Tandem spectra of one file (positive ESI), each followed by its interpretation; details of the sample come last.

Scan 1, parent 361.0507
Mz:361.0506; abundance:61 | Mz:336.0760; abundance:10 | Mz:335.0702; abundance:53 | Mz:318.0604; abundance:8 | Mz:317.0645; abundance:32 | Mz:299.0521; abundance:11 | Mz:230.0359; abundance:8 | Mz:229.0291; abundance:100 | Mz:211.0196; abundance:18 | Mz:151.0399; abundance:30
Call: Likely metal adduct ion. Estimated probability 0.51. Eluted at 162 s.

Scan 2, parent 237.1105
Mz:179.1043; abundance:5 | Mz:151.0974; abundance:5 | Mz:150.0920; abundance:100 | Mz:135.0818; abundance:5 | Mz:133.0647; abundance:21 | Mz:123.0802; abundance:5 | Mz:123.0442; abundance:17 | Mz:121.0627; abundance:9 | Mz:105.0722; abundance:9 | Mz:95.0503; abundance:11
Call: Ion formula probably C11H18NaO4+. This scan alone may not settle the call. Some main peaks are unassigned, so the spectrum may be mixed. Eluted at 133 s.

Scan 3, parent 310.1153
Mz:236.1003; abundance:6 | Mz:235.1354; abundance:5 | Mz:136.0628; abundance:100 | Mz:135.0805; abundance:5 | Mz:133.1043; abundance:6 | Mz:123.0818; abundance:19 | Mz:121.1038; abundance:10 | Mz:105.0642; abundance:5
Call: Ion formula probably C12H16N5O5+. Estimated probability 0.50. Eluted at 37 s.
Chance of each structure for C12H15N5O5 [M+H]+: CCOC(=O)C1OC(n2cnc3c(N)ncnc32)C(O)C1O, p=0.22 | CC(=O)OCC1OC(n2cnc3c(N)ncnc32)C(O)C1O, p=0.08 | CC(=O)OC1C(O)C(CO)OC1n1cnc2c(N)ncnc21, p=0.03 | none of these, p=0.67
Annotated peaks: m/z 123.0818 C8H11O+ | m/z 135.0805 C9H11O+ | m/z 136.0628 C5H6N5+

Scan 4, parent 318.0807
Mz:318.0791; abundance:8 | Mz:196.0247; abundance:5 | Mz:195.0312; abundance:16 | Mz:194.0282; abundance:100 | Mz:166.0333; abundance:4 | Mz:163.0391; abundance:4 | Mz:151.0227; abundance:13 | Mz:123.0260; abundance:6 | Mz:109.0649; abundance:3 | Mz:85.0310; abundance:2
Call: Ion formula probably C16H16NO4S+. Estimated probability 0.52. Eluted at 187 s.
Annotated peaks: m/z 163.0391 C9H7O3+ | m/z 166.0333 C8H8NOS+ | m/z 194.0282 C9H8NO2S+ | m/z 318.0791 C16H16NO4S+ precursor

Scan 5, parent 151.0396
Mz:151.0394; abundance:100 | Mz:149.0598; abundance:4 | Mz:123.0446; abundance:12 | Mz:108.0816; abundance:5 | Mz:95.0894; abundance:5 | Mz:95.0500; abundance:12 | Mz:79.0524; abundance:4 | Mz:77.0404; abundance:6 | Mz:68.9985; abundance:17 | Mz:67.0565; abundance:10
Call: Likely formula C8H6O3 ([M+H]+, ion C8H7O3+). Eluted at 159 s.

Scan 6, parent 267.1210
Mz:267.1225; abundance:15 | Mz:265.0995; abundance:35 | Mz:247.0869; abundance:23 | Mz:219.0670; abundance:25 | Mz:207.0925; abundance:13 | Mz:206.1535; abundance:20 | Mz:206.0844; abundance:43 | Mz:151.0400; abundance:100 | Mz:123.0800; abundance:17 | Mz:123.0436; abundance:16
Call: Ion formula probably C12H20NaO5+. Another ion of the same compound would help confirm this. Some main peaks are unassigned, so the spectrum may be mixed. Eluted at 179 s.

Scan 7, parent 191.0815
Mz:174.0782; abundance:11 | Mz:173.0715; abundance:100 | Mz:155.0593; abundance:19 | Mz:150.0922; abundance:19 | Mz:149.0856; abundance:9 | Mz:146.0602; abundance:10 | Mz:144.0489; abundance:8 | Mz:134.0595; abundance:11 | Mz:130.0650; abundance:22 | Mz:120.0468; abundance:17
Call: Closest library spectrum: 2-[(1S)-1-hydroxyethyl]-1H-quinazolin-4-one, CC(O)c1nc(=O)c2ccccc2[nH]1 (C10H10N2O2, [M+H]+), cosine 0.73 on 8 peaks; too weak to name it. Ranked ion formulas (unconfirmed): C10H11N2O2+ (34% of fragment height). If right, neutral C10H10N2O2, [M+H]+. Under C10H11N2O2+: assigned ions: 173.0715 C10H9N2O+, 146.0602 C9H8NO+, 134.0595 C8H8NO+, 130.0650 C9H8N+. Precursor loses H2O to 173.0715, 2 H2O to 155.0593. Eluted at 146 s.

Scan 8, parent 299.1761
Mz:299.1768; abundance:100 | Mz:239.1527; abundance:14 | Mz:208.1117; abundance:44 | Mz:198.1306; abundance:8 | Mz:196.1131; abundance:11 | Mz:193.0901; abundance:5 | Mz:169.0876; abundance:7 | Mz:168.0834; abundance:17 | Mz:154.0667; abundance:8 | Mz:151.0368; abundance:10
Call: Ion formula probably C18H23N2O2+. This scan alone may not settle the call. Eluted at 166 s.

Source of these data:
Organism: Pyrenochaeta gentianicola
Instrument: impact HD
Preparation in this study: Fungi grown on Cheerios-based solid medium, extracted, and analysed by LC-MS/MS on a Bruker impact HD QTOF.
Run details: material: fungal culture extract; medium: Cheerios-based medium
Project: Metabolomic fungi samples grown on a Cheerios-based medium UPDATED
